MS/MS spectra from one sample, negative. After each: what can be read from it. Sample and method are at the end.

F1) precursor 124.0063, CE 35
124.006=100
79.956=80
Reads as inorganic or metal-containing ion. tR 620 s.

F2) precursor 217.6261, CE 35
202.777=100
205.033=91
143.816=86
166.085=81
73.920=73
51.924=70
Reads as inorganic or metal-containing ion. tR 624 s.

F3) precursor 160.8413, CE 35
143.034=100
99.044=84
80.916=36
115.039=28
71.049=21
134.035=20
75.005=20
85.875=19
Not annotated. tR 630 s.

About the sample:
MS platform: Thermo Scientific Q Exactive
Preparation in this study: Filtered particulate matter extracted by modified Bligh-Dyer (methanol/water and dichloromethane); HILIC separation, Q Exactive HF Orbitrap, negative mode; internal standards added before or after extraction.
This injection: run type: pooled QC; has internal standards: FALSE; lc column type: HILIC; Pooled; material: Suspended Marine Particulate Matter
Title: Glycine betaine uptake and metabolism in marine microbial communities
Accession: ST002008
